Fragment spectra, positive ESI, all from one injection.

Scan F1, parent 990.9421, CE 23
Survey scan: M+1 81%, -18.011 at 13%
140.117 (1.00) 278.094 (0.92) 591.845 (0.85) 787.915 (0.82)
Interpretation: Best ion formula, uncertain: C63H124NO6+. A better scan would help confirm this. RT = 13.1 min

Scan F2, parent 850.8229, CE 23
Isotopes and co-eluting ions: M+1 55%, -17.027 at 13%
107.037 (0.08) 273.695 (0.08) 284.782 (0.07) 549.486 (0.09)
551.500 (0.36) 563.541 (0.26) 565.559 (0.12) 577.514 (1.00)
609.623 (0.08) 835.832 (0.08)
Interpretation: The ion is C54H108NO5+. Some main peaks are unassigned, so the spectrum may be mixed. RT = 13.1 min

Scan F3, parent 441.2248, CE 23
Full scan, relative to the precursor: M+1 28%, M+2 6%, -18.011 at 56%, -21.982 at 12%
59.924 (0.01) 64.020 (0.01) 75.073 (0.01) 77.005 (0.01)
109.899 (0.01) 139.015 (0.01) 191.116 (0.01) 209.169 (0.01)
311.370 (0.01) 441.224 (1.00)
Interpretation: Best ion formula, uncertain: C24H34NaO6+. Another ion of the same compound would help confirm this. RT = 13.1 min

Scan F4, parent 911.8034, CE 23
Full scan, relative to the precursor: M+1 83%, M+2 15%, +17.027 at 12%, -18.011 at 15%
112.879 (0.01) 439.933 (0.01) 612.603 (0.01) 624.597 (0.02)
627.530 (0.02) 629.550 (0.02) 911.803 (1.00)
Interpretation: The ion is C57H108NaO6+. Likely class: Glycerolipids. A better scan would help confirm this. RT = 13.1 min.
Assigned peaks: m/z 911.803 C57H108NaO6+ (precursor) | m/z 627.530 C39H72NaO4+

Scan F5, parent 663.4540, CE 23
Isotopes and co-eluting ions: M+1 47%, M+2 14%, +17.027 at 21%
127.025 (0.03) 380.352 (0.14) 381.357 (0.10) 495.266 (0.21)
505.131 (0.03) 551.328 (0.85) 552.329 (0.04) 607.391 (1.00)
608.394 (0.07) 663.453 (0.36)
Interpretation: Likely Tris(2,4-di-tert-butylphenyl)phosphate, CC(C)(C)c1ccc(OP(=O)(Oc2ccc(C(C)(C)C)cc2C(C)(C)C)Oc2ccc(C(C)(C)C)cc2C(C)(C)C)c(C(C)(C)C)c1 (C42H63O4P, [M+H]+). RT = 13.1 min.
Possible structures for C42H63O4P [M+H]+ (probability): Tris(2,4-di-tert-butylphenyl)phosphate, CC(C)(C)c1ccc(OP(=O)(Oc2ccc(C(C)(C)C)cc2C(C)(C)C)Oc2ccc(C(C)(C)C)cc2C(C)(C)C)c(C(C)(C)C)c1, p=0.78 | other, p=0.22
Assigned peaks: m/z 663.453 C42H64O4P+ (precursor) | m/z 607.391 C38H56O4P+ (loss of C4H8) | m/z 551.328 C34H48O4P+ (loss of C8H16) | m/z 495.266 C30H40O4P+ (loss of C12H24)

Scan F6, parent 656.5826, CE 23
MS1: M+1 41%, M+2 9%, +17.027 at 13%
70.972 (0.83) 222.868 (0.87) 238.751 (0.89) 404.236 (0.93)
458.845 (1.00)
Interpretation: Best ion formula, uncertain: C39H78NO6+. A better scan would help confirm this. Some main peaks are unassigned, so the spectrum may be mixed. RT = 13.1 min

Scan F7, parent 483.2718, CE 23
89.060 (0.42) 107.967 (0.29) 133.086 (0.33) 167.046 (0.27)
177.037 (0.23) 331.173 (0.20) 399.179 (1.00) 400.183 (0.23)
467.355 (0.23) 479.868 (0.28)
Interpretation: Unassigned. RT = 13.1 min

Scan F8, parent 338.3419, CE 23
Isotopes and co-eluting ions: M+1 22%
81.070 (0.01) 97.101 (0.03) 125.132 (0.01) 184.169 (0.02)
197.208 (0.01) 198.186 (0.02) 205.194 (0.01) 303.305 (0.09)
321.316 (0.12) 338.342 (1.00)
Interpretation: Probably FA 22:1 amide, C22H43NO, as [M+H]+. RT = 13.1 min.
Assigned peaks: m/z 338.342 C22H44NO+ (precursor) | m/z 321.316 C22H41O+ (loss of NH3) | m/z 303.305 C22H39+ (loss of H2O + NH3) | m/z 198.186 C12H24NO+ (loss of C10H20) | m/z 184.169 C11H22NO+ (loss of C11H22) | m/z 125.132 C9H17+ | m/z 97.101 C7H13+ | m/z 81.070 C6H9+

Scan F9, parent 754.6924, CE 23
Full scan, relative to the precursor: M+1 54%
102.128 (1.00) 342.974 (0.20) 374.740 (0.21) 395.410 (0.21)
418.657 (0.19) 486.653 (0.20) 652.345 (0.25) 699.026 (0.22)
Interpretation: Best ion formula, uncertain: C46H92NO6+. RT = 13.1 min

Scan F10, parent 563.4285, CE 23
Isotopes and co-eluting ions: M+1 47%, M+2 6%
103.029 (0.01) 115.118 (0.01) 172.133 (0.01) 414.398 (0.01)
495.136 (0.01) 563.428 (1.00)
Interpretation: Best ion formula, uncertain: C32H60NaO6+. A better scan would help confirm this. RT = 13.1 min

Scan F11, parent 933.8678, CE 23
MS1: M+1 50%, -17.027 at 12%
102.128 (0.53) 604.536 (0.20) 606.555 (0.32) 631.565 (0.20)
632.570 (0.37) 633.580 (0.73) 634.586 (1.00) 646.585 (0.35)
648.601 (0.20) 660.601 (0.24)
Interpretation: The ion is C59H114NO6+. What was isolated is the M+1 isotope of that ion. RT = 13.1 min

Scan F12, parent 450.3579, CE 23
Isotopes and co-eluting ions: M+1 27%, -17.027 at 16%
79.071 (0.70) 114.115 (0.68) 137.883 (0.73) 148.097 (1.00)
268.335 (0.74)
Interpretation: Best ion formula, uncertain: C27H48NO4+. RT = 13.1 min

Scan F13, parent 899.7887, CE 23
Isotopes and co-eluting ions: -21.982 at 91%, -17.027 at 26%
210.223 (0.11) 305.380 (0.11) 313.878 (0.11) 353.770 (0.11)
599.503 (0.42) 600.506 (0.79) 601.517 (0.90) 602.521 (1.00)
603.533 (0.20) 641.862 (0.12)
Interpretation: The ion is C57H104NO6+. What was isolated is the M+1 isotope of that ion. RT = 13.2 min

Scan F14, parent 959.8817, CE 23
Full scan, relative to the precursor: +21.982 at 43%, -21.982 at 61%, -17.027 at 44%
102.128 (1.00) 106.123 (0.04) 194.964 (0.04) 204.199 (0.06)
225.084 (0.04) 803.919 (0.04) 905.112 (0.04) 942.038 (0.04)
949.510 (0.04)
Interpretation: The ion is C61H116NO6+. Likely class: Glycerolipids. What was isolated is the M+1 isotope of that ion. RT = 13.2 min

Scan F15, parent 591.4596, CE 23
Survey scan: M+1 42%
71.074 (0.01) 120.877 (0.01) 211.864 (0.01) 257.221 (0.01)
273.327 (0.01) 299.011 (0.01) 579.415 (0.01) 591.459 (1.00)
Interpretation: Best ion formula, uncertain: C34H64NaO6+. A better scan would help confirm this. RT = 13.2 min

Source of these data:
Organism: Homo sapiens
MS platform: Thermo Orbitrap Exploris 240
Material: cultured fibroblast cells
Strain: HFF-hTERT fibroblasts
Time: 72 hours post infection
Treatment: mock infection
Sample metadata: infection status: Uninfected
Data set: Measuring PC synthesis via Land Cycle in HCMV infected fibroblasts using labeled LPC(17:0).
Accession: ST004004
